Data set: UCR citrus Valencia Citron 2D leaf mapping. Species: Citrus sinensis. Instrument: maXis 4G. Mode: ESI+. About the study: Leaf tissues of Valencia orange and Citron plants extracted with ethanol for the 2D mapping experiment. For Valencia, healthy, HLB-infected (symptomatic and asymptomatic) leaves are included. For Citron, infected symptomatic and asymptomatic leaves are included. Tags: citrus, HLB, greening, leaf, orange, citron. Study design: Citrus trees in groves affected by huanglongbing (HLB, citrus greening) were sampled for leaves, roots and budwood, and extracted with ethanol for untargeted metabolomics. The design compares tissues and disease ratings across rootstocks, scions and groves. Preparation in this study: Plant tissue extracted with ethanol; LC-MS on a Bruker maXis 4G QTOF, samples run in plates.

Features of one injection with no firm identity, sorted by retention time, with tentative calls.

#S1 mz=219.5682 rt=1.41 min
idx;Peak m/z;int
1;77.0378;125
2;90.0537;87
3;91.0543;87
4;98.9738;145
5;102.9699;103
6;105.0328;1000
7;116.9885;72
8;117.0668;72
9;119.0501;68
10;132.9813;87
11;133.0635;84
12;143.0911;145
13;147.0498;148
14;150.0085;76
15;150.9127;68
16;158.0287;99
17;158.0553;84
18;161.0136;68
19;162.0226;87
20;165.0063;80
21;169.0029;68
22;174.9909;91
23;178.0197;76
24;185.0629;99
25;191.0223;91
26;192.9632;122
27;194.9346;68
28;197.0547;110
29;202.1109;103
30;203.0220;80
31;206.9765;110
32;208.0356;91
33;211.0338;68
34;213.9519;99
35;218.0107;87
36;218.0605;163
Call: Not annotated.

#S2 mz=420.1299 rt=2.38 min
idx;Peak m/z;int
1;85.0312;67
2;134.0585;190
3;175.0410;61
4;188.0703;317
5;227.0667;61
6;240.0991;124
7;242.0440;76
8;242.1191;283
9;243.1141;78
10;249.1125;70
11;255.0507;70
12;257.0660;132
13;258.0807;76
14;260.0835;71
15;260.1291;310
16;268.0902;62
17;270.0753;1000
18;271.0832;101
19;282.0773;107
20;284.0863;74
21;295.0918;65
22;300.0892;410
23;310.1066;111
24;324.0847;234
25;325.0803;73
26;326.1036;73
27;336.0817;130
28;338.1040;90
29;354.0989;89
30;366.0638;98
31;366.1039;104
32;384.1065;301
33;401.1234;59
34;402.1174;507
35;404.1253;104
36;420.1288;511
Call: Precursor loses H2O to 402.1174, 2 H2O to 384.1065.

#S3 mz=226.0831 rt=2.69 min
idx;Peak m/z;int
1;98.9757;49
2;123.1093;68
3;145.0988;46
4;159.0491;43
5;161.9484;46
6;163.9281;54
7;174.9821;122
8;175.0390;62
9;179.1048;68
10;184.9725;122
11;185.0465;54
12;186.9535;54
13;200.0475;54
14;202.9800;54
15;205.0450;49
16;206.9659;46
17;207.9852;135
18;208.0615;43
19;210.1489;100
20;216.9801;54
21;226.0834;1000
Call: Tentative composition C12H13NNaO2+. Another ion of the same compound would help confirm this.

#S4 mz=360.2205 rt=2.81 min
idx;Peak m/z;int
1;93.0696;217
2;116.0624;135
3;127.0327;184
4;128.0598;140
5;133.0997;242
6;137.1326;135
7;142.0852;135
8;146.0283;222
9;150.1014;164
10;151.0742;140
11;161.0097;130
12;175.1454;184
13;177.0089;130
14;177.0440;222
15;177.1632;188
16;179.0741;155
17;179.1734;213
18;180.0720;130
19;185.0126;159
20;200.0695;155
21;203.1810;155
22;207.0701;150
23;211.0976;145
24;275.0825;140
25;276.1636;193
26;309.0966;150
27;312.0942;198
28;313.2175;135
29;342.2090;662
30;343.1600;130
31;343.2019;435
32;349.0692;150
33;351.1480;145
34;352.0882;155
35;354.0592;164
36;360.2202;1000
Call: Precursor loses H2O to 342.2090. By mass alone: 150.1014 C8H12N3+, 137.1326 C10H17+, 93.0696 C7H9+.

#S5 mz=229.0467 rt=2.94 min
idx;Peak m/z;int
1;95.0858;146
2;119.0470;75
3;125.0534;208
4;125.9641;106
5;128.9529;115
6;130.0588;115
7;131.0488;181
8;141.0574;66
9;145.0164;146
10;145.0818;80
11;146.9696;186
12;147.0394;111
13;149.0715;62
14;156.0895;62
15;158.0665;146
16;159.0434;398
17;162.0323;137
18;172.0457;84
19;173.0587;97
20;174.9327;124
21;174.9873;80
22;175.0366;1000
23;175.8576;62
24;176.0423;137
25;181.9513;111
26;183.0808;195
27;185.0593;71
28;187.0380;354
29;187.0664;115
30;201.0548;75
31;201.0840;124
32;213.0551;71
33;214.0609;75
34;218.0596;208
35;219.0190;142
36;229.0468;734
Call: Tentative composition C11H10NaO4+.

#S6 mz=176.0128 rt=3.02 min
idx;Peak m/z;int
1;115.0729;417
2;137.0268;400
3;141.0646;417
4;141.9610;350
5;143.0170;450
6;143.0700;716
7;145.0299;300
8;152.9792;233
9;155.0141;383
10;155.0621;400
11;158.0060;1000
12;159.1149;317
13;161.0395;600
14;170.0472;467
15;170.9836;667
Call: Unknown.

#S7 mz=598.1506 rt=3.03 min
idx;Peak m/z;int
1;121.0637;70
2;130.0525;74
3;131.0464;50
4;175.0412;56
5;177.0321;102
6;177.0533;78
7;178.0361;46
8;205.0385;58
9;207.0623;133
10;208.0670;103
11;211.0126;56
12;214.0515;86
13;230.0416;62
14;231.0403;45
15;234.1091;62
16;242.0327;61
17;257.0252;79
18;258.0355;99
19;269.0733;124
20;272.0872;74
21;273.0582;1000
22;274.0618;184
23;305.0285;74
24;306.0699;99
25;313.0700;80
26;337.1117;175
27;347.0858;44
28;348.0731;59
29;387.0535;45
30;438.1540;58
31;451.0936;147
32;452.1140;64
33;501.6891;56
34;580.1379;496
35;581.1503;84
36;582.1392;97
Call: Formula candidates: C24H28N3O15+ (score 0.12, explains 92%). Precursor loses H2O to 580.1379.

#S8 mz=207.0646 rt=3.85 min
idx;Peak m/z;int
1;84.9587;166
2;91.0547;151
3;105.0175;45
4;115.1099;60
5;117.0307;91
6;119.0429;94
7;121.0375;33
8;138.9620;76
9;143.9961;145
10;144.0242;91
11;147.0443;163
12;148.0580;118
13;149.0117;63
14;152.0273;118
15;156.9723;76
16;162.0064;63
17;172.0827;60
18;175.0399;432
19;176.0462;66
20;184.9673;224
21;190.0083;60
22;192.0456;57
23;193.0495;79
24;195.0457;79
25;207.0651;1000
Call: Tentative composition C11H11O4+.
